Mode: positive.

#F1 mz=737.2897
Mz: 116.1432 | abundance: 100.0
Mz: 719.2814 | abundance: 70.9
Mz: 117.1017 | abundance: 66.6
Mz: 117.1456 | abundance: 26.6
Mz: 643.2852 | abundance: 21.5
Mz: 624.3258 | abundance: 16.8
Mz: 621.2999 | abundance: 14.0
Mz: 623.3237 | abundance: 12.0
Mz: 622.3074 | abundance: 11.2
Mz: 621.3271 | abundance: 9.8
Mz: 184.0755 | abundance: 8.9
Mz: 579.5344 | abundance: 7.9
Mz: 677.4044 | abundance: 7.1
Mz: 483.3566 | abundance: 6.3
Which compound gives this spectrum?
By mass alone: 117.1017 C5H13N2O+, 116.1432 C7H18N+. Ranked ion formulas (unconfirmed): C41H48ClN2NaO5P+ (84% of fragment height). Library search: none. Observed at 4.7 min.

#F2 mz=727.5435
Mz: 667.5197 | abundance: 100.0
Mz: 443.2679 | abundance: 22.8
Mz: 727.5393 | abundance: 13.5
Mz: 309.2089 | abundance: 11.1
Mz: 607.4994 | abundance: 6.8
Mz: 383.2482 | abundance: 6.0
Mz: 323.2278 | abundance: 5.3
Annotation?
Mass differences fit C2H4O2 to 667.5197. Ranked ion formulas (unconfirmed): C47H71N2O4+ (91% of fragment height). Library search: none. Observed at 3.2 min.

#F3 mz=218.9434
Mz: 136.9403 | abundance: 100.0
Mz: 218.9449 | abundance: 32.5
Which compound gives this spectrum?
Reads as inorganic or metal-containing ion. Observed at 0.5 min.

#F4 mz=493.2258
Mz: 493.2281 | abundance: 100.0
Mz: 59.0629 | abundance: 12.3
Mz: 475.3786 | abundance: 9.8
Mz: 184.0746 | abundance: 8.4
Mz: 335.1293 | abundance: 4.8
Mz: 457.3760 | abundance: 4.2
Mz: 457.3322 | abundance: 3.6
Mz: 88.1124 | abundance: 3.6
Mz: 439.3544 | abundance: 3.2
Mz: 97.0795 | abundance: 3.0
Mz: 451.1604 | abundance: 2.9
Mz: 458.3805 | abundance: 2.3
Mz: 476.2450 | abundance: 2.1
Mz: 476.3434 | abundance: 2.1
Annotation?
By mass alone: 88.1124 C5H14N+. No confident formula. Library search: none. Observed at 1.0 min.

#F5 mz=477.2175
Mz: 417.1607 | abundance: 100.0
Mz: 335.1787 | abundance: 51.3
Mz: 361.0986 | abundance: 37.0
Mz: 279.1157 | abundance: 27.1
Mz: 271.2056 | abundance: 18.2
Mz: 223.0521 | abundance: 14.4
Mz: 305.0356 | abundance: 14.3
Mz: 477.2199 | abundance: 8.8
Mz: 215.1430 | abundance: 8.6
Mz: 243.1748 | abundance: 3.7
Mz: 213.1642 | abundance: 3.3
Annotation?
Ranked ion formulas (unconfirmed): C31H29N2O3+ (88% of fragment height). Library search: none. Observed at 4.6 min.

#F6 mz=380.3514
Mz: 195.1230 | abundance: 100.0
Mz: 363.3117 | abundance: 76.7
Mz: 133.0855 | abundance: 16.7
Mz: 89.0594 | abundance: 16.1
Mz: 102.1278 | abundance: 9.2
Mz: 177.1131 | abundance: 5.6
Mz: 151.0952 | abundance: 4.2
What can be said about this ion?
By mass alone: 102.1278 C6H16N+, 89.0594 C4H9O2+. Possible markers: 89.0594 (polyethylene glycol unit). No confident formula. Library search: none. Observed at 1.7 min.

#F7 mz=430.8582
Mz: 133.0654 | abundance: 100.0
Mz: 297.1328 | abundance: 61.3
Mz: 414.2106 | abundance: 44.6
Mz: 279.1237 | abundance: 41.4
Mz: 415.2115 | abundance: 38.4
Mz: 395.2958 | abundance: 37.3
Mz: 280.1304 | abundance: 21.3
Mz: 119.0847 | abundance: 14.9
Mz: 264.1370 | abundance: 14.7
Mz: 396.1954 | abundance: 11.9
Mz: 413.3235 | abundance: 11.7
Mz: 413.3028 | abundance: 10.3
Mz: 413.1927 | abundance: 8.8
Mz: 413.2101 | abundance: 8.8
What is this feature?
By mass alone: 119.0847 C9H11+. No confident formula. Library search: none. Observed at 0.7 min.

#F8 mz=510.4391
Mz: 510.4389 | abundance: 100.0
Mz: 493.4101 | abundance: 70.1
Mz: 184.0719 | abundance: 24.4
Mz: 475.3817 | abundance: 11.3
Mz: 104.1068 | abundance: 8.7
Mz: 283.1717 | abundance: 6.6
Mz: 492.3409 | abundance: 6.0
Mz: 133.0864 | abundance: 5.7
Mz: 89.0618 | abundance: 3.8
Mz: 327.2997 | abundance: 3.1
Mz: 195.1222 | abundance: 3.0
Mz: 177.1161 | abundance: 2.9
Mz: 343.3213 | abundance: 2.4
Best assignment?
Mass differences fit NH3 to 493.4101. By mass alone: 133.0864 C6H13O3+, 104.1068 C5H14NO+. No confident formula. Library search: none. Observed at 3.1 min.

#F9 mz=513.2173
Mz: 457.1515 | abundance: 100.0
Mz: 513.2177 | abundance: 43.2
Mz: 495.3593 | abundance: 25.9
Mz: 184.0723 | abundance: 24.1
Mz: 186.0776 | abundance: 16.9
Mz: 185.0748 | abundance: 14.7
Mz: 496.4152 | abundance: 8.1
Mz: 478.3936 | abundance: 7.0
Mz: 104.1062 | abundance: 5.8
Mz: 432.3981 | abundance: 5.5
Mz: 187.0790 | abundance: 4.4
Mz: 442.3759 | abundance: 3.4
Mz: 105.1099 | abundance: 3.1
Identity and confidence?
Mass differences fit C4H8 to 457.1515. By mass alone: 104.1062 C5H14NO+. No confident formula. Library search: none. Observed at 2.0 min.

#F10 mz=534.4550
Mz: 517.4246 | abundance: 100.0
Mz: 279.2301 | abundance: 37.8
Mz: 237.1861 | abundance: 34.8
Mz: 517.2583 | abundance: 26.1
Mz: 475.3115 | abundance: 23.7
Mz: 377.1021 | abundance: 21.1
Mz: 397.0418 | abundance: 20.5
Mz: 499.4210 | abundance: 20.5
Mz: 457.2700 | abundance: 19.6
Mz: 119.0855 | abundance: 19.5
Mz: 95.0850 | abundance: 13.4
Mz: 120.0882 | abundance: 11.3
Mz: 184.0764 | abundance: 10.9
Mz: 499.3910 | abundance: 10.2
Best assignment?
By mass alone: 119.0855 C9H11+, 95.0850 C7H11+. No confident formula. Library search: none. Observed at 2.8 min.

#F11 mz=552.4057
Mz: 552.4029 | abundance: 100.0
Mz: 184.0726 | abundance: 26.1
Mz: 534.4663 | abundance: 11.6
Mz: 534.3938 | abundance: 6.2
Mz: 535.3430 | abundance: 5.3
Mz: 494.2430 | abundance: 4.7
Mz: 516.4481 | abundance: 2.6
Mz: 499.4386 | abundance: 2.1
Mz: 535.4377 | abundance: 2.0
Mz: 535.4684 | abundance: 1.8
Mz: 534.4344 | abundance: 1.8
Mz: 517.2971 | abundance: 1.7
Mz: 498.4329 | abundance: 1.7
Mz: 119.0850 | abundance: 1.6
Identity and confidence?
Ion C28H59NO7P+, likely [M+H]+ of C28H58NO7P; structure open. Observed at 3.1 min.
Assigned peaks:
119.0850 = C9H11+
184.0726 = C5H15NO4P+
534.3938 = C28H57NO6P+ (loss of H2O)
552.4029 = C28H59NO7P+ precursor

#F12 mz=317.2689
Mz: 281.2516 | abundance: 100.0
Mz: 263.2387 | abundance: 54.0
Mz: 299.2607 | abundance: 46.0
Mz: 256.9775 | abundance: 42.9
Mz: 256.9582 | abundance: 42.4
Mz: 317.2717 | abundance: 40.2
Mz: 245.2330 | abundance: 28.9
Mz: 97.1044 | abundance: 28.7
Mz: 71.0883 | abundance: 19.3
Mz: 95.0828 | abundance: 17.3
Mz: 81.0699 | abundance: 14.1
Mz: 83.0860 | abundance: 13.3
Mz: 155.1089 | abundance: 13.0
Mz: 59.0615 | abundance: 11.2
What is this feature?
Ion formula C18H37O4+; adduct and structure open. A better scan would help confirm this. Observed at 3.0 min.

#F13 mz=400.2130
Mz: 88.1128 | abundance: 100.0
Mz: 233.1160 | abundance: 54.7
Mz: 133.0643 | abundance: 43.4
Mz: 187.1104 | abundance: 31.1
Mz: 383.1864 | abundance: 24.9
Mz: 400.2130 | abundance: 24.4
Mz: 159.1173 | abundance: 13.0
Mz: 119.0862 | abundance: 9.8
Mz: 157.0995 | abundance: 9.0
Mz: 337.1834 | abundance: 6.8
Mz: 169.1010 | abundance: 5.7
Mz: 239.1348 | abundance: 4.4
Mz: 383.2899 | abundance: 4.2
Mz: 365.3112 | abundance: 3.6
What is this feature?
Best ion formula, uncertain: C23H30NO5+. Observed at 1.0 min.
Assigned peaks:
119.0862 = C9H11+
133.0643 = C9H9O+
159.1173 = C12H15+
169.1010 = C13H13+
233.1160 = C14H17O3+
383.1864 = C23H27O5+ (loss of NH3)
400.2130 = C23H30NO5+ precursor

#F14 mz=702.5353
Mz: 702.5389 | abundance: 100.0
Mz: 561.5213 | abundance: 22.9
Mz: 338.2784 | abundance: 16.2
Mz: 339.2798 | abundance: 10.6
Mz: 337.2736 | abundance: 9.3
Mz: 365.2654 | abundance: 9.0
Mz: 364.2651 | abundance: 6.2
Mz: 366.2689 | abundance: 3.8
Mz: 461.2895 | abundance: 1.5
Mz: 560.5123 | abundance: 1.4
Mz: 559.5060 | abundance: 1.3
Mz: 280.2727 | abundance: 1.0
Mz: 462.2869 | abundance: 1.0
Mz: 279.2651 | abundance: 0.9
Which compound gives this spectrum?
Likely the lipid PE O-34:3 (C39H74NO7P, [M+H]+). The selected precursor is its M+2 isotope peak. Observed at 6.7 min.

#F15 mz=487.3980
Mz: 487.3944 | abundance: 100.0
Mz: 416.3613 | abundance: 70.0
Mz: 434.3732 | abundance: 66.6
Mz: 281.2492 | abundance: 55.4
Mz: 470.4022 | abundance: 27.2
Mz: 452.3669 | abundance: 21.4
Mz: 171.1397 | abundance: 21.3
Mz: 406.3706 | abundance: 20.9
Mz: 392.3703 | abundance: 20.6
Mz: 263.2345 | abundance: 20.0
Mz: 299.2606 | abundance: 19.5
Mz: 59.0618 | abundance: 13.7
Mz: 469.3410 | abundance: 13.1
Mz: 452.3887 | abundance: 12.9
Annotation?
No confident formula. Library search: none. Observed at 1.1 min.

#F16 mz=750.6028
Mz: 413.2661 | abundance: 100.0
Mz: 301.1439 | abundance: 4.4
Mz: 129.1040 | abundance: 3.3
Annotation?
Ranked ion formulas (unconfirmed): C41H85NO8P+ (74% of fragment height). Top candidate: [M+H]+ of C41H84NO8P. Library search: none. Observed at 4.6 min.

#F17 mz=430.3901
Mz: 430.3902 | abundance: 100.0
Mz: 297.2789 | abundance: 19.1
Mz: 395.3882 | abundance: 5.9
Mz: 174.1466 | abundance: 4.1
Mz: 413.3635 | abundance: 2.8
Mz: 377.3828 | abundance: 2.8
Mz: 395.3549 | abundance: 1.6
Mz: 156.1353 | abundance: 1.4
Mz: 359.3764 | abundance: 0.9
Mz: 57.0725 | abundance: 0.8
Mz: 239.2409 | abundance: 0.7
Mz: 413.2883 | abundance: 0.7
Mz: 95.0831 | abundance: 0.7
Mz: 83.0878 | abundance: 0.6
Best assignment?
Ion formula C25H52NO4+; adduct and structure open. A better scan would help confirm this. Observed at 3.9 min.
Assigned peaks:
297.2789 = C19H37O2+
413.3635 = C25H49O4+ (loss of NH3)
430.3902 = C25H52NO4+ precursor

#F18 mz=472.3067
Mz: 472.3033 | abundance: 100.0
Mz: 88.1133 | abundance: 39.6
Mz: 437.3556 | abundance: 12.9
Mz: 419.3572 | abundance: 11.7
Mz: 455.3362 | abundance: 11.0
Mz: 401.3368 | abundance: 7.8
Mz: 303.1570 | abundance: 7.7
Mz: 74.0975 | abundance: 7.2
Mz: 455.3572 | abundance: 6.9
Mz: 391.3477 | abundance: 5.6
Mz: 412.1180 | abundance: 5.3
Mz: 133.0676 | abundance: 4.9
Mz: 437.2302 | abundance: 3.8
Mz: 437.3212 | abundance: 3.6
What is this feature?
No confident formula. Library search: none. Observed at 1.0 min.

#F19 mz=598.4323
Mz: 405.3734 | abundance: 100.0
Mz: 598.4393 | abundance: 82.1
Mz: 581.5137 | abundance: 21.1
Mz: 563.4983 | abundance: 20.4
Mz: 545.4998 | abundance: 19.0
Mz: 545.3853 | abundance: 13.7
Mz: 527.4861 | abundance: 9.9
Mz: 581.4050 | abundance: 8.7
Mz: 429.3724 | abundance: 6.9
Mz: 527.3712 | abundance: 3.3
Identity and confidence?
Ranked ion formulas (unconfirmed): C33H60NO8+ (54% of fragment height). Top candidate: [M+NH4]+ of C33H56O8. Assuming C33H60NO8+: fragments: 581.4050 C33H57O8+, 545.3853 C33H53O6+, 429.3724 C29H49O2+, 405.3734 C27H49O2+. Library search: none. Observed at 3.9 min.

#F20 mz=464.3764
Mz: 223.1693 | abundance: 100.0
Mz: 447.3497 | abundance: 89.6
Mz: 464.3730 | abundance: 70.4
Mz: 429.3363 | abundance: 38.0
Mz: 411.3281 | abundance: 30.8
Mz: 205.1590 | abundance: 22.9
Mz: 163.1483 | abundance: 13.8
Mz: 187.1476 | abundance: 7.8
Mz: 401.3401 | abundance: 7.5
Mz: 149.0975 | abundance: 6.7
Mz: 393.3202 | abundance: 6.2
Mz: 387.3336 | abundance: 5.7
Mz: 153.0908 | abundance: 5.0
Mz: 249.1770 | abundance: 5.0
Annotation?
Ion C28H50NO4+, likely [M+NH4]+ of C28H46O4; structure open. Observed at 1.8 min.
Assigned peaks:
153.0908 = C9H13O2+
163.1483 = C12H19+
187.1476 = C14H19+
205.1590 = C14H21O+
223.1693 = C14H23O2+
401.3401 = C27H45O2+ (loss of CH5NO2)
411.3281 = C28H43O2+ (loss of 2 H2O + NH3)
429.3363 = C28H45O3+ (loss of H2O + NH3)
464.3730 = C28H50NO4+ precursor

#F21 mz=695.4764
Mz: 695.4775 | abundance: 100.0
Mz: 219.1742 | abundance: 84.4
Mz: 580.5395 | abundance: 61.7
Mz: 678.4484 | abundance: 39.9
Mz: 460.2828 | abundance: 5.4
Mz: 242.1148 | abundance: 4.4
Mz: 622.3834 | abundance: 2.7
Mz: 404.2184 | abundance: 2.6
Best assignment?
Best ion formula, uncertain: C40H63N4O6+. Observed at 4.0 min.
Assigned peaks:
219.1742 = C15H23O+
678.4484 = C40H60N3O6+ (loss of NH3)
695.4775 = C40H63N4O6+ precursor

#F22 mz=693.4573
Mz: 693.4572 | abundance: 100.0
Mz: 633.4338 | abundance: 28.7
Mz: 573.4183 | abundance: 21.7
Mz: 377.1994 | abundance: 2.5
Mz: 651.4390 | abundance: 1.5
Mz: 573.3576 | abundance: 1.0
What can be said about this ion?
Ion C34H70KO11+, likely [M+K]+ of C34H70O11; structure open. This ion alone may not settle the call. Observed at 2.2 min.
Assigned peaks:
633.4338 = C32H66KO9+ (loss of C2H4O2)
693.4572 = C34H70KO11+ precursor

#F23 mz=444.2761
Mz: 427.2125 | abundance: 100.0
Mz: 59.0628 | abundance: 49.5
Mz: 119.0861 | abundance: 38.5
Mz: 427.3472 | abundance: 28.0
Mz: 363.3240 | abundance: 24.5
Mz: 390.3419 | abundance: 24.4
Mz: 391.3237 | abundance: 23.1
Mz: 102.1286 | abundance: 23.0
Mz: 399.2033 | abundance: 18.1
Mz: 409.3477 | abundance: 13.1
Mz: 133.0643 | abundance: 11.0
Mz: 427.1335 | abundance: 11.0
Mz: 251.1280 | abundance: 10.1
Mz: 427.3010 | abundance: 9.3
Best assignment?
By mass alone: 119.0861 C9H11+, 102.1286 C6H16N+. No confident formula. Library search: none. Observed at 0.9 min.

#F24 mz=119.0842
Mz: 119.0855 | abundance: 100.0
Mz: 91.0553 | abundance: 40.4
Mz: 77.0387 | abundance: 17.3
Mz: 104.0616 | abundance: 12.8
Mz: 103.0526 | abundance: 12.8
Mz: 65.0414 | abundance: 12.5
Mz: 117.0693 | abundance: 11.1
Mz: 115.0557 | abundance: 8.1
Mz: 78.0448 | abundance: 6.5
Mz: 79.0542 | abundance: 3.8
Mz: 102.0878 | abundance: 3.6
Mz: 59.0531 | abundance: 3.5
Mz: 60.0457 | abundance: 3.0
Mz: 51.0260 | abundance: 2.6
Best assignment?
By mass alone: 117.0693 C9H9+, 79.0542 C6H7+, 77.0387 C6H5+. No confident formula. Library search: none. Observed at 0.6 min.

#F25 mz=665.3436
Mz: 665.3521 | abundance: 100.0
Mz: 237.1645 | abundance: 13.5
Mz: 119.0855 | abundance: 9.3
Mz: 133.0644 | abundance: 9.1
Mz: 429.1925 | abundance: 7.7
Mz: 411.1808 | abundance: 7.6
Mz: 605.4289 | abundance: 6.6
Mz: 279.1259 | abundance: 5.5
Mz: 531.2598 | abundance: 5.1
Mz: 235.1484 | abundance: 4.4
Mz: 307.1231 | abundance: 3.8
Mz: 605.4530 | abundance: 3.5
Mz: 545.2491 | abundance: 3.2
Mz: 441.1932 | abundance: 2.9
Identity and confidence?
By mass alone: 119.0855 C9H11+. No confident formula. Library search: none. Observed at 4.3 min.

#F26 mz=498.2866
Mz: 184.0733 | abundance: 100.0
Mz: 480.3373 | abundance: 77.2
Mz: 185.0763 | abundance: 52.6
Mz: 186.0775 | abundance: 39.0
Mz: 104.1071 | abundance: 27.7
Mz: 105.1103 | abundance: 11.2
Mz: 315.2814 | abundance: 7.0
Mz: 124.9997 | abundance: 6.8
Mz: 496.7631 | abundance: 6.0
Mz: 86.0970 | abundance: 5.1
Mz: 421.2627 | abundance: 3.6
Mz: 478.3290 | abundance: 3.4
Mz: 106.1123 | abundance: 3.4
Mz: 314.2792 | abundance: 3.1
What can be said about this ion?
Tentatively the lipid PC 14:0;O (C22H44NO9P, [M+H]+). Observed at 1.6 min.

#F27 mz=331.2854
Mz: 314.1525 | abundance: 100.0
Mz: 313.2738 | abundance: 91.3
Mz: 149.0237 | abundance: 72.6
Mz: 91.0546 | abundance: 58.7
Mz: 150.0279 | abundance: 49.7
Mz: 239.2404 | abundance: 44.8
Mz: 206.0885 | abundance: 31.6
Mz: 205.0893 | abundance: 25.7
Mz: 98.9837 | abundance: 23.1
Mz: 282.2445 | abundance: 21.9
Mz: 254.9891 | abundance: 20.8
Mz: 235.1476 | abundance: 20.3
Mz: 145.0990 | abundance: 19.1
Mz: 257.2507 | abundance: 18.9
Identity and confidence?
Ion formula C19H39O4+; adduct and structure open. Observed at 2.7 min.

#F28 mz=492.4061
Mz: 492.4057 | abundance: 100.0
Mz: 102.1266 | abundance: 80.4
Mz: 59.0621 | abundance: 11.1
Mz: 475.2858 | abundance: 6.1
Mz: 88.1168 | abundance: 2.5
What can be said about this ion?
Best ion formula, uncertain: C30H54NO4+. A better scan would help confirm this. Observed at 5.1 min.

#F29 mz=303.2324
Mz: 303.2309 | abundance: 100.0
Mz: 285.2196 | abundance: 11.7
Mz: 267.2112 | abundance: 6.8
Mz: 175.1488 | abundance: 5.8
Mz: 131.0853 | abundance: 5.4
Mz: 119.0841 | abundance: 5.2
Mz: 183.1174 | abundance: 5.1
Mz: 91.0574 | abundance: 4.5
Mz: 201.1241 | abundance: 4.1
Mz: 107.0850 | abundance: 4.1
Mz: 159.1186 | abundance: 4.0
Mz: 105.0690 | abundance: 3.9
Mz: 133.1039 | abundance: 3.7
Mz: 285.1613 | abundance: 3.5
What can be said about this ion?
Ion formula C20H31O2+; adduct and structure open. Observed at 2.0 min.

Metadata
Method: reversed-phase LC-MS positive mode QTOF
Run type: pooled QC
Project: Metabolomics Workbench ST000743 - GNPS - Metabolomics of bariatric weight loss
